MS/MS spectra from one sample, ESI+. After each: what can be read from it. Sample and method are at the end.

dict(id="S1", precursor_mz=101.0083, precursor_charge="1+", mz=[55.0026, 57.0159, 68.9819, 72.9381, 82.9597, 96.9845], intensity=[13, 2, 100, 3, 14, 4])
Likely inorganic or metal-containing ion. (p = 0.80). RT 10.9 min.

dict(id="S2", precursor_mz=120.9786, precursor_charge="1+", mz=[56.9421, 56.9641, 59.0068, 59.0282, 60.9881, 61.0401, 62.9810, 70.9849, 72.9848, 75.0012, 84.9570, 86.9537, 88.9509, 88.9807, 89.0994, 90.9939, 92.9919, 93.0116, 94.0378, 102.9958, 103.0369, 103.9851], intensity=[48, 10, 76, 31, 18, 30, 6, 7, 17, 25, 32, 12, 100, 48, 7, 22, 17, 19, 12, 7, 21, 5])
Losses from the precursor: CH4O to 88.9509, 2 H2O to 84.9570. No confident formula. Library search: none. RT 11.0 min.

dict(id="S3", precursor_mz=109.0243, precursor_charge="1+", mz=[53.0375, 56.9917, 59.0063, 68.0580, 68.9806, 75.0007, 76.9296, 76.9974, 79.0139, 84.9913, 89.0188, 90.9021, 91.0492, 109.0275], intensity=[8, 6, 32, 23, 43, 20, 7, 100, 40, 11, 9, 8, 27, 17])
Losses from the precursor: CH2O to 79.0139, CH4O to 76.9974. No confident formula. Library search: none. RT 11.1 min.

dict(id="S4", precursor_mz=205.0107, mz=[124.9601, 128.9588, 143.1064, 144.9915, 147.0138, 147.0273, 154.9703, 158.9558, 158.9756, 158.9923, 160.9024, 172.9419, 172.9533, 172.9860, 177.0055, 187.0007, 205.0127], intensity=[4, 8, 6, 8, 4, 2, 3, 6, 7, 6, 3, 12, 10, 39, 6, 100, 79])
Losses from the precursor: H2O to 187.0007. Formula candidates: C3H10O8P+ (38% of fragment height). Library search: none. RT 11.1 min.

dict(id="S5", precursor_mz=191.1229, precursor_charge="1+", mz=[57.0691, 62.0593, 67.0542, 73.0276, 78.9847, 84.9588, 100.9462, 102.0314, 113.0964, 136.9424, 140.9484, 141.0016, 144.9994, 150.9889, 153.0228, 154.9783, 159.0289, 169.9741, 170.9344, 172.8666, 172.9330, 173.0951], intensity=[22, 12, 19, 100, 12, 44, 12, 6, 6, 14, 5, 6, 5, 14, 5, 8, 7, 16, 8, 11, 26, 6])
No confident formula. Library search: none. RT 11.2 min.

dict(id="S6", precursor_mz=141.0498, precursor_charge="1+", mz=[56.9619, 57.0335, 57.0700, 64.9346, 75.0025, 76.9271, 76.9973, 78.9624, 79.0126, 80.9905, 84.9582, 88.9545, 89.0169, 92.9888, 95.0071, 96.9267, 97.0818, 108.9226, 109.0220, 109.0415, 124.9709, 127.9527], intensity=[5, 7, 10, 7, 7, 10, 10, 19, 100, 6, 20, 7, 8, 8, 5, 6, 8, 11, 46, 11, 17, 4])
No confident formula. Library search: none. RT 11.2 min.

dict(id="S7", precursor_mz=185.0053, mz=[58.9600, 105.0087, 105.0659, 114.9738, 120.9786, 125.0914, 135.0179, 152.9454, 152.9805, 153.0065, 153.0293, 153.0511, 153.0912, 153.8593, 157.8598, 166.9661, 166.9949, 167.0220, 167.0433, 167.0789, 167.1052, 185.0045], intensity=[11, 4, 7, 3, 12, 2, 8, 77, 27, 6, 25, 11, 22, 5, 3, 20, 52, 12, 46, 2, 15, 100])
Tentative composition C5H6NaO6+. RT 11.2 min.

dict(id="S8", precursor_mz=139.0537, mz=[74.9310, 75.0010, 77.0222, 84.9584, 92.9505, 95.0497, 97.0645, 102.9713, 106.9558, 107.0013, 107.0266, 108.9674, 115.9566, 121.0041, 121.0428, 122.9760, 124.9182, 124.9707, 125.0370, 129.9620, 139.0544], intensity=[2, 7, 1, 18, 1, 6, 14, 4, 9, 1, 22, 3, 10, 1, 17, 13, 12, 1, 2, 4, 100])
Losses from the precursor: H2O to 121.0428, CH4O to 107.0266. No confident formula. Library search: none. RT 11.3 min.

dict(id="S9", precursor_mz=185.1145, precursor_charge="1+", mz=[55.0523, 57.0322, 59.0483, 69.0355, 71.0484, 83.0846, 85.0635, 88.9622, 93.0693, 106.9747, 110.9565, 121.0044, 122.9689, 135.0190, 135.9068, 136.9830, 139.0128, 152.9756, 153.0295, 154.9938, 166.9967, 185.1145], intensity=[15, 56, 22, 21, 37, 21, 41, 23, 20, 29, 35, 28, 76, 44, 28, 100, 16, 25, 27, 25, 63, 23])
No confident formula. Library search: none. RT 11.4 min.

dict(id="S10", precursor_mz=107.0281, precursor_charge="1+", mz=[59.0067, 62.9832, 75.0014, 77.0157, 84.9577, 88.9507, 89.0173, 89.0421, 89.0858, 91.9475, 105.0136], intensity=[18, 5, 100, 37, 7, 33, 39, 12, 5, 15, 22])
Losses from the precursor: H2O to 89.0173, CH4O to 75.0014. No confident formula. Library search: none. RT 11.4 min.

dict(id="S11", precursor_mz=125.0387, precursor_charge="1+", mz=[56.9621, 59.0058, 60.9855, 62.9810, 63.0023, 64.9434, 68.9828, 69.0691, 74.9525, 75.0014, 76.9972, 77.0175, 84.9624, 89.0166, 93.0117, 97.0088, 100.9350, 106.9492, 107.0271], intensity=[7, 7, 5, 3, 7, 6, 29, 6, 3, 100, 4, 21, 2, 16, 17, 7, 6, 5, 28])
Reads as aluminium adduct ion (AlC2H10O4+). (p = 0.68). RT 11.4 min.

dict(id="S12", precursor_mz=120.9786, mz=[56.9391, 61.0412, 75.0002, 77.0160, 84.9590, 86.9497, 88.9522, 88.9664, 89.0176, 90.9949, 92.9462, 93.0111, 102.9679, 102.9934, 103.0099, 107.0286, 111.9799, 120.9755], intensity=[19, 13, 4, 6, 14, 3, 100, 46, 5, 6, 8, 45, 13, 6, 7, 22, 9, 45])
Losses from the precursor: H2O to 102.9679, CH4O to 88.9522. No confident formula. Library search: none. RT 11.5 min.

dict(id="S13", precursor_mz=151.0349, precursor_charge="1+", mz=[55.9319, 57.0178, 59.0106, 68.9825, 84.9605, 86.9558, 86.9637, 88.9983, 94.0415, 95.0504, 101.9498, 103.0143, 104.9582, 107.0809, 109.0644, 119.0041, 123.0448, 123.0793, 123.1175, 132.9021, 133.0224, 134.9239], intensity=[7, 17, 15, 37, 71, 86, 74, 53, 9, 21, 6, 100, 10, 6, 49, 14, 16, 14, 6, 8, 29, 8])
No confident formula. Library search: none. RT 11.5 min.

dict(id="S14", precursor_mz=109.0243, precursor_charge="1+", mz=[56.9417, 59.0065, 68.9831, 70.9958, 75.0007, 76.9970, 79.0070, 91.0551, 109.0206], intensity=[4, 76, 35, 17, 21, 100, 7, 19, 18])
Losses from the precursor: CH4O to 76.9970. No confident formula. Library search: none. RT 11.6 min.

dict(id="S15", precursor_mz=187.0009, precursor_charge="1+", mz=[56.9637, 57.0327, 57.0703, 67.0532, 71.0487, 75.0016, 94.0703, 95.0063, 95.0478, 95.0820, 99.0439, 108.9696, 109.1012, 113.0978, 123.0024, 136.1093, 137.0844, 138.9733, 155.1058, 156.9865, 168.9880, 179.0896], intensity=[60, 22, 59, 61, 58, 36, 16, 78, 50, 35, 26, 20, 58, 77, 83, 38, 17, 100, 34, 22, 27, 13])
No confident formula. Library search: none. RT 11.7 min.

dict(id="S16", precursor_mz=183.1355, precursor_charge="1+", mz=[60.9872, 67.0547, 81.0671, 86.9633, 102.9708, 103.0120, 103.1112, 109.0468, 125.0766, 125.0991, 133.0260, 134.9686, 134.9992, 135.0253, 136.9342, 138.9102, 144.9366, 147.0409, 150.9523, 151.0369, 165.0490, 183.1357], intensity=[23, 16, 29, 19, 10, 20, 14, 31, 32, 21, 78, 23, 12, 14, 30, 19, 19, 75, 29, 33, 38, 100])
No confident formula. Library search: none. RT 11.7 min.

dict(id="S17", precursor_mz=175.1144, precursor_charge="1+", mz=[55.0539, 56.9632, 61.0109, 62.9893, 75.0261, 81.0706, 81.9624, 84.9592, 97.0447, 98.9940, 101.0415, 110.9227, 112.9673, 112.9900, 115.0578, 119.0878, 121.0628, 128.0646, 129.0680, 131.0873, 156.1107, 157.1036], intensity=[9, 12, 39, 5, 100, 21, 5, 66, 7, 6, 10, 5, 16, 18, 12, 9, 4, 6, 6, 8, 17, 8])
No confident formula. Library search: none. RT 11.7 min.

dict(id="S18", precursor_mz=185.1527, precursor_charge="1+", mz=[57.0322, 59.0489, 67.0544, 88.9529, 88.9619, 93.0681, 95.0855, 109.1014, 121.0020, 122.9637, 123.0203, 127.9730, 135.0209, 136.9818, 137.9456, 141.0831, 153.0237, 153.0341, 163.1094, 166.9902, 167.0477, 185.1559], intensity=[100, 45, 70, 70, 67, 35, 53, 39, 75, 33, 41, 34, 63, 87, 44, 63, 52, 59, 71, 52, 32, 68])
No confident formula. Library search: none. RT 11.8 min.

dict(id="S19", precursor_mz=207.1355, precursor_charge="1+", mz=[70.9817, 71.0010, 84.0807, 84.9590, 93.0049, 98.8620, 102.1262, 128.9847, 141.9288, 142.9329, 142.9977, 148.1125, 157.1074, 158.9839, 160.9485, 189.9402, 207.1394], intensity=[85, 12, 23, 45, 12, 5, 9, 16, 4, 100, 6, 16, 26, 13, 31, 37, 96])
No confident formula. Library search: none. RT 12.0 min.

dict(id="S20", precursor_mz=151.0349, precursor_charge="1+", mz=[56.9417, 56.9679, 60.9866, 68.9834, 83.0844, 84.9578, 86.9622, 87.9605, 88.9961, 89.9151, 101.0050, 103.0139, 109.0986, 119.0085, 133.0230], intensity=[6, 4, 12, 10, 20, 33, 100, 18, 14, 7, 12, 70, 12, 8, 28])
Losses from the precursor: H2O to 133.0230. No confident formula. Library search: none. RT 12.1 min.

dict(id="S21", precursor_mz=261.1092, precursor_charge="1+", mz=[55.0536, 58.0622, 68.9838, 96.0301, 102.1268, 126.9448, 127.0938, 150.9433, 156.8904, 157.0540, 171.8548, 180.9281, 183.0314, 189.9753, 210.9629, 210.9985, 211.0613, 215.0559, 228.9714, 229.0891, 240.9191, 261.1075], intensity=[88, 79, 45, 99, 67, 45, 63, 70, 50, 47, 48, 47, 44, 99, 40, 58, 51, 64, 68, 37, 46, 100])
Formula candidates: C10H17N2O6+ (28% of fragment height). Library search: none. RT 12.1 min.

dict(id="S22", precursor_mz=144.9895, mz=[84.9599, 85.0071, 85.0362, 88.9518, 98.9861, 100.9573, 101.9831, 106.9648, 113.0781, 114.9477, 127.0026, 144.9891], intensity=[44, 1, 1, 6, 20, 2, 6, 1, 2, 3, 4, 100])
Likely inorganic or metal-containing ion. (p = 0.80). RT 12.1 min.

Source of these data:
MS platform: 6545 Q-TOF LC/MS
Study design: Bronchoalveolar lavage fluid from mice with or without induced acute respiratory distress syndrome was analysed by untargeted metabolomics. ARDS mice were treated with engineered extracellular vesicles carrying IL-10 or IL-4, and compared with sham-treated and LPS-only mice and with healthy controls.
Run type: blank
Title: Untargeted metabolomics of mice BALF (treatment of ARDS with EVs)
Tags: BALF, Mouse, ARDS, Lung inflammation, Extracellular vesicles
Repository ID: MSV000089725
